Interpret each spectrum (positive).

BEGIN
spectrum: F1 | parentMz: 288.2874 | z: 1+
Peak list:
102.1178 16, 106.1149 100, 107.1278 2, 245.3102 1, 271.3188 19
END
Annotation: Tentative composition C17H38NO2+. This scan alone may not settle the call. Much of the strong signal is not assigned to this ion. Retention 11.0 min.

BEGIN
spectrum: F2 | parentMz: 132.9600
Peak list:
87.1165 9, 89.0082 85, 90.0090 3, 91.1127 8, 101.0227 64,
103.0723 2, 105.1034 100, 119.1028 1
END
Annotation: Likely inorganic or metal-containing ion. This scan alone may not settle the call. Retention 11.1 min.

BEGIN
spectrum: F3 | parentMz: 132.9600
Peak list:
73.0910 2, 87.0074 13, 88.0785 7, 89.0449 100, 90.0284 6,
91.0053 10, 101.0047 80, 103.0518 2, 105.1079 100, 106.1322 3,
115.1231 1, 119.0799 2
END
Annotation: Likely inorganic or metal-containing ion. This scan alone may not settle the call. Retention 11.1 min.

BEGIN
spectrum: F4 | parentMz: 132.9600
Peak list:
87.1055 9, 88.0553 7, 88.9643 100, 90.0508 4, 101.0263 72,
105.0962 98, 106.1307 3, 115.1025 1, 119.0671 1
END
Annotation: Likely inorganic or metal-containing ion. This scan alone may not settle the call. Retention 11.1 min.

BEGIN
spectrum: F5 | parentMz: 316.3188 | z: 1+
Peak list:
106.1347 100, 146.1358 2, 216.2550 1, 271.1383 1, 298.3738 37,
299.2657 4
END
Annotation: Tentative composition C19H42NO2+. This scan alone may not settle the call. Much of the strong signal is not assigned to this ion. Retention 11.1 min.

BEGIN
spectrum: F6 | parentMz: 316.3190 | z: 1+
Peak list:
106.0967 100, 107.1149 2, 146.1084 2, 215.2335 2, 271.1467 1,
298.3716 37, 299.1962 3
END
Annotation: Tentative composition C19H42NO2+. This scan alone may not settle the call. Much of the strong signal is not assigned to this ion. Retention 11.2 min.

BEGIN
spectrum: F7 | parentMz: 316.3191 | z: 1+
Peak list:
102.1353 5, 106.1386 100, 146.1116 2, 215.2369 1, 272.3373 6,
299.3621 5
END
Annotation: Tentative composition C19H42NO2+. This scan alone may not settle the call. Much of the strong signal is not assigned to this ion. Retention 11.2 min.

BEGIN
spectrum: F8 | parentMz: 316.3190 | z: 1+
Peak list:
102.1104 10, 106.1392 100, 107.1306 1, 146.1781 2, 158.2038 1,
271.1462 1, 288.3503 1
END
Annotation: Tentative composition C19H42NO2+. This scan alone may not settle the call. Much of the strong signal is not assigned to this ion. Retention 11.2 min.

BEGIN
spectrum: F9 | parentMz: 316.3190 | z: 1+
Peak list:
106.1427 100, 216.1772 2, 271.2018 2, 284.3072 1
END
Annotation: Tentative composition C19H42NO2+. This scan alone may not settle the call. Much of the strong signal is not assigned to this ion. Retention 11.2 min.

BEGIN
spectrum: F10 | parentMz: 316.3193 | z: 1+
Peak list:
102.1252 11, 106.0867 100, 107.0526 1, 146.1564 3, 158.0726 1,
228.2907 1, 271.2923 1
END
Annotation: Tentative composition C19H42NO2+. Retention 11.2 min.

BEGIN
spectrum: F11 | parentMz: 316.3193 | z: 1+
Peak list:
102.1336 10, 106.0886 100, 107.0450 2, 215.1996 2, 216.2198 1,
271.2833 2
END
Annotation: Tentative composition C19H42NO2+. Much of the strong signal is not assigned to this ion. Retention 11.2 min.

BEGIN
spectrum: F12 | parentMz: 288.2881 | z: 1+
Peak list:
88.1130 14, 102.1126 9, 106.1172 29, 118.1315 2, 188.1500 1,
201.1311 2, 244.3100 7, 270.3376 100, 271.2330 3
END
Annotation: Tentative composition C17H38NO2+. This scan alone may not settle the call. Much of the strong signal is not assigned to this ion. Retention 11.2 min.

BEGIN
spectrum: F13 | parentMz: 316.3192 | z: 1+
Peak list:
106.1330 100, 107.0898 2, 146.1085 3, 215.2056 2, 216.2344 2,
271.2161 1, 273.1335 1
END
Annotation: Tentative composition C19H42NO2+. This scan alone may not settle the call. Much of the strong signal is not assigned to this ion. Retention 11.2 min.

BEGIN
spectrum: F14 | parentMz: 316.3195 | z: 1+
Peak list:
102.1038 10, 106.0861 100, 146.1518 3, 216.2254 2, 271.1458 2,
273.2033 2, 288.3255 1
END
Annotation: Tentative composition C19H42NO2+. Retention 11.3 min.

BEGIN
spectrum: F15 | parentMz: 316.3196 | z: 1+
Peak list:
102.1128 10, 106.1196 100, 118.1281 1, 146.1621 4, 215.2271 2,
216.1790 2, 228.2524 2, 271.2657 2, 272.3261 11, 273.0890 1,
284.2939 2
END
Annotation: Tentative composition C19H42NO2+. This scan alone may not settle the call. Much of the strong signal is not assigned to this ion. Retention 11.3 min.

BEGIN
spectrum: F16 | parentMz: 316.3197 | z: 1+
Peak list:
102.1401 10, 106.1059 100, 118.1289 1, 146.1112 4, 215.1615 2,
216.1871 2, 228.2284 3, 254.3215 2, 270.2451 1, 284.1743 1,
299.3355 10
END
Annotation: Tentative composition C19H42NO2+. This scan alone may not settle the call. Much of the strong signal is not assigned to this ion. Retention 11.3 min.

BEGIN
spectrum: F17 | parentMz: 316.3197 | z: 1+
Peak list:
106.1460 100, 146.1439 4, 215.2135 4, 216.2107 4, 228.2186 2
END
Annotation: Tentative composition C19H42NO2+. This scan alone may not settle the call. Much of the strong signal is not assigned to this ion. Retention 11.3 min.

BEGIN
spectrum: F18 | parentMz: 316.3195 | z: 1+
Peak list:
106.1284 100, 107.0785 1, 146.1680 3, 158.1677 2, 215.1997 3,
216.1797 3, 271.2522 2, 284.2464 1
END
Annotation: Tentative composition C19H42NO2+. This scan alone may not settle the call. Much of the strong signal is not assigned to this ion. Retention 11.3 min.

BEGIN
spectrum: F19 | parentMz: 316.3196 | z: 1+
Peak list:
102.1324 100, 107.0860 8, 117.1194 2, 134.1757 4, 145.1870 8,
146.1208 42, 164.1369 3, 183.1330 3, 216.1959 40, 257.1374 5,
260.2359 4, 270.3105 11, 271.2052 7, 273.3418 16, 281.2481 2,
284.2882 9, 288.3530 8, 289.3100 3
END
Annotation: Tentative composition C19H42NO2+. This scan alone may not settle the call. Much of the strong signal is not assigned to this ion. Retention 11.3 min.

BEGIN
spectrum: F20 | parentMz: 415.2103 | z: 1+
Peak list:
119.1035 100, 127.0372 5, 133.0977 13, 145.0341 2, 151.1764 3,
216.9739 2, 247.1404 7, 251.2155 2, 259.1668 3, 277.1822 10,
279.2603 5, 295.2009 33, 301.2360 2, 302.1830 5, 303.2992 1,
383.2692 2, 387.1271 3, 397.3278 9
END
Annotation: Tentative composition C24H31O6+. This scan alone may not settle the call. Much of the strong signal is not assigned to this ion. Retention 11.3 min.

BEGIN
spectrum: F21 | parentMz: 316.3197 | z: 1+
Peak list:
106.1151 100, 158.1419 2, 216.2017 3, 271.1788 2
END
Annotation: Tentative composition C19H42NO2+. This scan alone may not settle the call. Much of the strong signal is not assigned to this ion. Retention 11.3 min.

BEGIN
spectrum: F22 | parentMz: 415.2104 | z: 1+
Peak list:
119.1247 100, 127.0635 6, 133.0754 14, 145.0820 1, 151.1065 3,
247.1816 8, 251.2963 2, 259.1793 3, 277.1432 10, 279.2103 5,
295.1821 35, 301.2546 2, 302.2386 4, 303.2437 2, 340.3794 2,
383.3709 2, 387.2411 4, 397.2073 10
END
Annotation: Tentative composition C22H32NaO6+. This scan alone may not settle the call. Much of the strong signal is not assigned to this ion. Retention 11.3 min.

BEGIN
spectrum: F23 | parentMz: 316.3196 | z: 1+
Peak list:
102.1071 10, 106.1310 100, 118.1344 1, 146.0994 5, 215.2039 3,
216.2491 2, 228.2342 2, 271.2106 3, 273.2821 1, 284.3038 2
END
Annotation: Tentative composition C19H42NO2+. This scan alone may not settle the call. Much of the strong signal is not assigned to this ion. Retention 11.4 min.

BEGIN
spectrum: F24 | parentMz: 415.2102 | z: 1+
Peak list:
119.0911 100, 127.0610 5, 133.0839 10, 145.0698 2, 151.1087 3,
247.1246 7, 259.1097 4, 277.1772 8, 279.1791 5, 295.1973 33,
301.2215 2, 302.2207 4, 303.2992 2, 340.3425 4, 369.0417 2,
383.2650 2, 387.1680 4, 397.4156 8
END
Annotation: Tentative composition C24H31O6+. This scan alone may not settle the call. Retention 11.4 min.

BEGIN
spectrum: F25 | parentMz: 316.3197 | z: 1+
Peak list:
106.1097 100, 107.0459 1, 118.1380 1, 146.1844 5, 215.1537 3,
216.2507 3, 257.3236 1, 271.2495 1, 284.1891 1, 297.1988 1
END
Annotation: Tentative composition C19H42NO2+. This scan alone may not settle the call. Much of the strong signal is not assigned to this ion. Retention 11.4 min.

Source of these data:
Organism or sample type: Homo sapiens
Acquired on: LTQ Orbitrap Velos (Thermo Scientific)
Sample metadata: material: maternal plasma
Project: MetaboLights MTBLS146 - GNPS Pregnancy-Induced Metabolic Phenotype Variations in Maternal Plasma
Keywords: Homo sapiens
